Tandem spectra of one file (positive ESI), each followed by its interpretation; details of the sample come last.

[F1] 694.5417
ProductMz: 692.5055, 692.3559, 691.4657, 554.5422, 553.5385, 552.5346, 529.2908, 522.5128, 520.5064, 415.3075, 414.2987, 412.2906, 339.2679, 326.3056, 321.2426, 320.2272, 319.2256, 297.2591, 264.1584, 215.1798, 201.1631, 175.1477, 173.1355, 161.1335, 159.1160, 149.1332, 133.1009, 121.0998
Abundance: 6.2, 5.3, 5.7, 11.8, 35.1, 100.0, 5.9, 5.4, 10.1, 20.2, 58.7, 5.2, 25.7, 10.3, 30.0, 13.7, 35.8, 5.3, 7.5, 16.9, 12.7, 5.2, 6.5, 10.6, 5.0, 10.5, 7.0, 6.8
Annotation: Tentative composition C44H72NO5+. A better scan would help confirm this. Elutes at 508 s.
Annotated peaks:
- 415.3075: C26H41NO3+•
- 414.2987: C26H40NO3+
- 339.2679: C24H35O+
- 326.3056: C20H40NO2+
- 321.2426: C20H33O3+
- 319.2256: C20H31O3+
- 297.2591: C22H33+
- 264.1584: C15H22NO3+
- 215.1798: C16H23+
- 201.1631: C15H21+
- 175.1477: C13H19+
- 161.1335: C12H17+
- 159.1160: C12H15+
- 149.1332: C11H17+
- 133.1009: C10H13+

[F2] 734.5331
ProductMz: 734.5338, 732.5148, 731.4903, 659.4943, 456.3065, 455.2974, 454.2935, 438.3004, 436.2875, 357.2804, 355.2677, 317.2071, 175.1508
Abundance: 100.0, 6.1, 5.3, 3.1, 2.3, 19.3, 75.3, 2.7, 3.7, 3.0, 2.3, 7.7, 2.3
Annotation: [M+Na]+ of C44H73NO6; a weak lead is CCCCCC=CCC=CCCCCCCCC(=O)OC1CCC2(C)C(CCC3C2CC(O)C2(C)C(C(C)CCC(=O)NCC(=O)O)CCC32)C1 or something close to it. Class: Steroids and steroid derivatives. A better scan would help confirm this. Elutes at 508 s.
Chance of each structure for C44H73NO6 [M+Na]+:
- CCCCCC=CCC=CCCCCCCCC(=O)OC1CCC2(C)C(CCC3C2CC(O)C2(C)C(C(C)CCC(=O)NCC(=O)O)CCC32)C1: 0.50
- other: 0.50

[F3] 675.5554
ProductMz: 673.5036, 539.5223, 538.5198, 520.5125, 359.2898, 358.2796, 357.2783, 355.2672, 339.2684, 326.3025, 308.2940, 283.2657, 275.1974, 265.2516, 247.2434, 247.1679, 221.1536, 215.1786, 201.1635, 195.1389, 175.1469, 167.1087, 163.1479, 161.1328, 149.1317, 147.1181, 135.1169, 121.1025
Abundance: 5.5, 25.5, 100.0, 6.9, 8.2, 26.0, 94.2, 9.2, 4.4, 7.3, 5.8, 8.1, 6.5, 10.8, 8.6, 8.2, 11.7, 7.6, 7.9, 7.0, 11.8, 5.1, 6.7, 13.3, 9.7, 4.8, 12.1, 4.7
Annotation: Tentative composition C42H75O6+. A better scan would help confirm this. Elutes at 487 s.

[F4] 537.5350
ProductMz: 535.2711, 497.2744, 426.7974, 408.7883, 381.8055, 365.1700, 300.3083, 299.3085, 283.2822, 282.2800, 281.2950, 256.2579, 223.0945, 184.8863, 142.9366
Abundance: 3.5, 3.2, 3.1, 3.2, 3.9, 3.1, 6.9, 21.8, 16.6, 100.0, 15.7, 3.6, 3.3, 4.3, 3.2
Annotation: [M+H]+ of C34H68N2O2; a weak lead is N-[2-(hexadecanoylamino)ethyl]hexadecanamide, CCCCCCCCCCCCCCCC(=O)NCCNC(=O)CCCCCCCCCCCCCCC or something close to it. A better scan would help confirm this. Elutes at 512 s.
Annotated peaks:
- 282.2800: C18H36NO+
- 281.2950: C18H37N2+
Chance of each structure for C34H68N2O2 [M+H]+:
- N-[2-(hexadecanoylamino)ethyl]hexadecanamide, CCCCCCCCCCCCCCCC(=O)NCCNC(=O)CCCCCCCCCCCCCCC: 0.60
- other: 0.40

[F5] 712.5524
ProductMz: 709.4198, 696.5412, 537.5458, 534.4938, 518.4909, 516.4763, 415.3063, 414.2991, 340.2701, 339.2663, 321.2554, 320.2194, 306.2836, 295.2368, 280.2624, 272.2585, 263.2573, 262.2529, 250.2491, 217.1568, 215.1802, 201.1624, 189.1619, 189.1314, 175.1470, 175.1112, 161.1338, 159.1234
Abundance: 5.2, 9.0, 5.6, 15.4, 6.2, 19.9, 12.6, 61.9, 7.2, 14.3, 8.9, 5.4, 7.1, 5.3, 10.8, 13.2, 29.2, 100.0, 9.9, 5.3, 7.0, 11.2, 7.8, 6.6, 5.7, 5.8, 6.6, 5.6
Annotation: [M+H]+ of C44H73NO6; a weak lead is CCCCCC=CCC=CCCCCCCCC(=O)OC1CCC2(C)C(CCC3C2CC(O)C2(C)C(C(C)CCC(=O)NCC(=O)O)CCC32)C1 or something close to it. Class: Steroids and steroid derivatives. A better scan would help confirm this. Elutes at 487 s.
Annotated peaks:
- 516.4763: C34H62NO2+ (C10H12O4 lost)
- 415.3063: C23H43O6+
- 414.2991: C26H40NO3+
- 280.2624: C18H34NO+
- 272.2585: C16H34NO2+
- 262.2529: C18H32N+
- 215.1802: C16H23+
- 175.1112: C12H15O+
Chance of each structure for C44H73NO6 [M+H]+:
- CCCCCC=CCC=CCCCCCCCC(=O)OC1CCC2(C)C(CCC3C2CC(O)C2(C)C(C(C)CCC(=O)NCC(=O)O)CCC32)C1: 0.54
- other: 0.46

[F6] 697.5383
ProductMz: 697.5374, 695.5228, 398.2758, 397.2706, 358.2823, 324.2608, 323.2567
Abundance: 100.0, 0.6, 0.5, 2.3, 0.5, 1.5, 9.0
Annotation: Ion C42H74NaO6+, likely [M+Na]+ of C42H74O6; structure open. Class: Steroids and steroid derivatives. Elutes at 515 s.
Annotated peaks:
- 697.5374: C42H74NaO6+ precursor
- 397.2706: C24H38NaO3+
Chance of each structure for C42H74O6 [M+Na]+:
- CCCCCCC(O)CCCCCCCCCCC(=O)OC1CCC2(C)C(CCC3C2CC(O)C2(C)C(C(C)CCC(=O)O)CCC32)C1 (in silico): 0.14
- CCCCCCC(O)CCCCCCCCCCC(=O)OC1CCC2(C)C(C1)CC(O)C1C2CCC2(C)C(C(C)CCC(=O)O)CCC12 (in silico): 0.04
- other: 0.82

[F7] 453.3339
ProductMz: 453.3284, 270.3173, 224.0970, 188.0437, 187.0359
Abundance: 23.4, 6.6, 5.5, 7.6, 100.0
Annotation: Tentative composition C28H46NaO3+. Another ion of the same compound would help confirm this. Elutes at 522 s.
Annotated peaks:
- 187.0359: C9H8NaO3+

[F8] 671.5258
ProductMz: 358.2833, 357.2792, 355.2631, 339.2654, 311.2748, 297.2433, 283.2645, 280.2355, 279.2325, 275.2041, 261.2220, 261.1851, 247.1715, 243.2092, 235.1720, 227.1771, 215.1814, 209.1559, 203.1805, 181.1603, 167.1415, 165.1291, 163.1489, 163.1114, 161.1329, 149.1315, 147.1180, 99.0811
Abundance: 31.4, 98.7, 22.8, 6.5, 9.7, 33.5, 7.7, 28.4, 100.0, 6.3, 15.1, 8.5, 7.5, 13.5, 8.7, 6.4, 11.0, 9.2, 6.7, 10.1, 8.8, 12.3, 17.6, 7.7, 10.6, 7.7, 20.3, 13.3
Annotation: Tentative composition C42H71O6+. Elutes at 510 s.
Annotated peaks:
- 357.2792: C24H37O2+
- 355.2631: C24H35O2+
- 311.2748: C23H35+
- 297.2433: C18H33O3+
- 283.2645: C18H35O2+
- 279.2325: C18H31O2+
- 261.2220: C18H29O+
- 261.1851: C17H25O2+
- 203.1805: C15H23+
- 163.1489: C12H19+
- 163.1114: C11H15O+
- 161.1329: C12H17+
- 99.0811: C6H11O+

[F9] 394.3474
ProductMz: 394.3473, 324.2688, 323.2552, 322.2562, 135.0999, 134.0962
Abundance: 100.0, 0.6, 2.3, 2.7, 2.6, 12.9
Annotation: Likely DODPA, CC(C)(C)CC(C)(C)c1ccc(Nc2ccc(C(C)(C)CC(C)(C)C)cc2)cc1 (C28H43N, [M+H]+). Class: Benzene and substituted derivatives. A better scan would help confirm this. Elutes at 521 s.
Annotated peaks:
- 394.3473: C28H44N+ precursor
- 324.2688: C23H34N+ (piece *C(C)(C)c1ccc(Nc2ccc(C(C)(C)CC(C)(C)C)cc2)cc1)
- 134.0962: C9H12N+
Chance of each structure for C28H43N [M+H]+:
- DODPA, CC(C)(C)CC(C)(C)c1ccc(Nc2ccc(C(C)(C)CC(C)(C)C)cc2)cc1: 0.72
- CCC(C)CC(C)(C)c1ccc(Nc2ccc(C(C)(C)CC(C)(C)C)cc2)cc1: 0.07
- other: 0.21

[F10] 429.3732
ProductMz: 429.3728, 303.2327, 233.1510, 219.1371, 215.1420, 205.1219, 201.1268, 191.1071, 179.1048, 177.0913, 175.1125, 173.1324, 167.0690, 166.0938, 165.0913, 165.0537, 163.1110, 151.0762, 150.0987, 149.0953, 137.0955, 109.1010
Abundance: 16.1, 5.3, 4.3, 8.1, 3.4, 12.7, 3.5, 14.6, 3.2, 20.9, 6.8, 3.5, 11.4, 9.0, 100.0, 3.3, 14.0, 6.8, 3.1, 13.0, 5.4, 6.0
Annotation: Tentative composition C29H49O2+. Elutes at 525 s.
Annotated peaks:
- 429.3728: C29H49O2+ precursor
- 303.2327: C20H31O2+ (C9H18 lost)
- 219.1371: C14H19O2+
- 205.1219: C13H17O2+
- 191.1071: C12H15O2+
- 177.0913: C11H13O2+
- 175.1125: C12H15O+
- 165.0913: C10H13O2+
- 163.1110: C11H15O+
- 151.0762: C9H11O2+
- 149.0953: C10H13O+
- 137.0955: C9H13O+
- 109.1010: C8H13+
Chance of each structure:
- Cc1c(C)c2c(c(C)c1O)C=CC(C)(CCCC(C)CCCC(C)CCCC(C)C)O2 as [M+H]+: 0.30
- Tocopherylquinone, CC1=C(C)C(=O)C(CCC(C)(O)CCCC(C)CCCC(C)CCCC(C)C)=C(C)C1=O as [M+H-H2O]+: 0.07
- other: 0.63

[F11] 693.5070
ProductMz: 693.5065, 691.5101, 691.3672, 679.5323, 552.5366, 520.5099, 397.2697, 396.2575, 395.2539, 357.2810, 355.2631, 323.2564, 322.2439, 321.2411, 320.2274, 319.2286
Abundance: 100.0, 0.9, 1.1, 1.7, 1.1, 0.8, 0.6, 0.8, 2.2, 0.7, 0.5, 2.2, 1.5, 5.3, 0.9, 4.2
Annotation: The ion is C42H70NaO6+. Another ion of the same compound would help confirm this. Elutes at 502 s.

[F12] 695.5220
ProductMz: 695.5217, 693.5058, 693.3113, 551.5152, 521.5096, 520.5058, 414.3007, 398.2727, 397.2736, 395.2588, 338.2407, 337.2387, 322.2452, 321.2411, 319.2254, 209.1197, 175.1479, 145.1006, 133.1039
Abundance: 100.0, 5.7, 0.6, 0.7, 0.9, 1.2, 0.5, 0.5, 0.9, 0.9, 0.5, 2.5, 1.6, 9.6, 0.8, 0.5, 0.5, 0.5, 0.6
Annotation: Tentative composition C42H72NaO6+. Elutes at 495 s.
Annotated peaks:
- 695.5217: C42H72NaO6+ precursor
- 551.5152: C37H68NaO+ (C5H4O5 lost)
- 521.5096: C38H65+ (C4H7NaO6 lost)
- 397.2736: C26H37O3+
- 337.2387: C20H33O4+
- 319.2254: C18H32NaO3+
- 175.1479: C13H19+
- 145.1006: C11H13+

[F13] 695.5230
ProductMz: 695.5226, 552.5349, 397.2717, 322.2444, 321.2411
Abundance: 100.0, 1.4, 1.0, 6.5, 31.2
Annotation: Likely CCCCCCCCC=CCCCCCCCC(=O)OC1CCC2(C)C(C1)CC(O)C1C2CC(O)C2(C)C(C(C)CCC(=O)O)CCC12 or a close isomer (C42H72O6, [M+Na]+). Class: Steroids and steroid derivatives. Another ion of the same compound would help confirm this. Elutes at 518 s.

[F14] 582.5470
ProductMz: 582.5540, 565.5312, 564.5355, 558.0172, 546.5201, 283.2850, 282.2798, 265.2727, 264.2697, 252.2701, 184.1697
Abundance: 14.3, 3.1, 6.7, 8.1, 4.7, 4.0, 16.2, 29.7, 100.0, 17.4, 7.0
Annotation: Tentatively the lipid Cer 36:1;O3 (C36H71NO4, [M+H]+). Elutes at 508 s.
Annotated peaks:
- 564.5355: C36H70NO3+ (H2O lost)
- 282.2798: C18H36NO+
- 264.2697: C18H34N+
- 184.1697: C11H22NO+

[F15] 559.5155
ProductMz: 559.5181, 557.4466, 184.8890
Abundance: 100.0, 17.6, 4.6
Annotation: Tentative composition C34H68N2NaO2+. Another ion of the same compound would help confirm this. Elutes at 491 s.

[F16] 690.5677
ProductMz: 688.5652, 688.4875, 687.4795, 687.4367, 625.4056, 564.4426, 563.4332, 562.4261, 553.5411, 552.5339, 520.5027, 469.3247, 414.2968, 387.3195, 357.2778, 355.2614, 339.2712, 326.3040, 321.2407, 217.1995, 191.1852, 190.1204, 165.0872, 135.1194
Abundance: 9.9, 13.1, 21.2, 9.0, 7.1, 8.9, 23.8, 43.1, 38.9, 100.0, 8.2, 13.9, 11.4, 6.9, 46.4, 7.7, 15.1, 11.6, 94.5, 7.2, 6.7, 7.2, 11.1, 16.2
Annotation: Tentative composition C42H76NO6+. Elutes at 520 s.

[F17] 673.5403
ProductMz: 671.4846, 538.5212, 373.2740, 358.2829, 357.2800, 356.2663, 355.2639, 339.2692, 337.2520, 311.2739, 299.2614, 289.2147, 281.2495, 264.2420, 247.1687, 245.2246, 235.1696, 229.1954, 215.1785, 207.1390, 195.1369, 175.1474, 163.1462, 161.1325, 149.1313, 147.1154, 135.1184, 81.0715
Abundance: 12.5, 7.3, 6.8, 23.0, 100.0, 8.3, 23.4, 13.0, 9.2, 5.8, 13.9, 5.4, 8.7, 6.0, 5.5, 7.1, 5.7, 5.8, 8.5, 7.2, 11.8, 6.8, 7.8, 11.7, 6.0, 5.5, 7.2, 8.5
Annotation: Likely CCCCCCCCC=CCCCCCCCC(=O)OC1CCC2(C)C(C1)CC(O)C1C2CC(O)C2(C)C(C(C)CCC(=O)O)CCC12 or a close isomer (C42H72O6, [M+H]+). Class: Steroids and steroid derivatives. Elutes at 491 s.
Annotated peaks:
- 373.2740: C24H37O3+
- 357.2800: C24H37O2+
- 355.2639: C24H35O2+
- 339.2692: C24H35O+
- 337.2520: C24H33O+
- 311.2739: C23H35+
- 247.1687: C16H23O2+
- 235.1696: C15H23O2+
- 229.1954: C17H25+
- 215.1785: C16H23+
- 207.1390: C13H19O2+
- 175.1474: C13H19+
- 161.1325: C12H17+

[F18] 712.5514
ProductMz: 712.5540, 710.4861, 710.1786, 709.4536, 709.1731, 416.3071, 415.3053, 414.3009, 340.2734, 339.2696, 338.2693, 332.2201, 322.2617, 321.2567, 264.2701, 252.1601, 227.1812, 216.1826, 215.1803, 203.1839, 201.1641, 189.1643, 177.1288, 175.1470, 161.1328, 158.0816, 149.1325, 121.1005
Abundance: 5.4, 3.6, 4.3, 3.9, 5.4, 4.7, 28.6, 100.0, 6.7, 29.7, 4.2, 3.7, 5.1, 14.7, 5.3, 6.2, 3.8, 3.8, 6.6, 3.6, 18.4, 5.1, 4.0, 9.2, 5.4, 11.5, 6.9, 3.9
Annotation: [M+H]+ of C44H73NO6; a weak lead is CCCCCC=CCC=CCCCCCCCC(=O)OC1CCC2(C)C(CCC3C2CC(O)C2(C)C(C(C)CCC(=O)NCC(=O)O)CCC32)C1 or something close to it. Elutes at 508 s.
Annotated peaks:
- 712.5540: C44H74NO6+ precursor
- 414.3009: C26H40NO3+
- 339.2696: C24H35O+
- 338.2693: C20H36NO3+
- 321.2567: C24H33+
- 252.1601: C14H22NO3+
- 215.1803: C16H23+
- 201.1641: C15H21+
- 189.1643: C14H21+
- 161.1328: C12H17+
- 158.0816: C7H12NO3+
- 149.1325: C11H17+
Chance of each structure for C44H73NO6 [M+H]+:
- CCCCCC=CCC=CCCCCCCCC(=O)OC1CCC2(C)C(CCC3C2CC(O)C2(C)C(C(C)CCC(=O)NCC(=O)O)CCC32)C1: 0.56
- other: 0.44

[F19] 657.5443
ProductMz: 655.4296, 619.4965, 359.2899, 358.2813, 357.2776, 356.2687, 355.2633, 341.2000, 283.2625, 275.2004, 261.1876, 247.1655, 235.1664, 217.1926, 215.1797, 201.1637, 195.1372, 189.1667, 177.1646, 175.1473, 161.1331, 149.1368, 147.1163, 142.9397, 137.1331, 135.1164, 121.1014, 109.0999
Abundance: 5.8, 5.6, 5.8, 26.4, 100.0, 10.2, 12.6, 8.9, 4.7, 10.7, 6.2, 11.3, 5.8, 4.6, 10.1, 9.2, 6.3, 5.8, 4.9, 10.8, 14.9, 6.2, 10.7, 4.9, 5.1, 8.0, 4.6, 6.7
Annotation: Ion C42H73O5+, likely [M+H]+ of C42H72O5; structure open. Class: Steroids and steroid derivatives. Elutes at 487 s.
Annotated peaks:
- 357.2776: C24H37O2+
- 355.2633: C24H35O2+
- 283.2625: C18H35O2+
- 275.2004: C18H27O2+
- 215.1797: C16H23+
- 201.1637: C15H21+
- 195.1372: C12H19O2+
- 177.1646: C13H21+
- 175.1473: C13H19+
- 161.1331: C12H17+
- 147.1163: C11H15+
- 137.1331: C10H17+
- 135.1164: C10H15+
- 121.1014: C9H13+
Chance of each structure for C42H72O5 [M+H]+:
- CCCCCCCCC=CCCCCCCCC(=O)OC1CCC2(C)C(CCC3C2CC(O)C2(C)C(C(C)CCC(=O)O)CCC32)C1: 0.30
- CCCCCCCCC=CCCCCCCCC(=O)OC1CCC2(C)C(C1)CC(O)C1C2CCC2(C)C(C(C)CCC(=O)O)CCC12 (in silico): 0.07
- other: 0.63
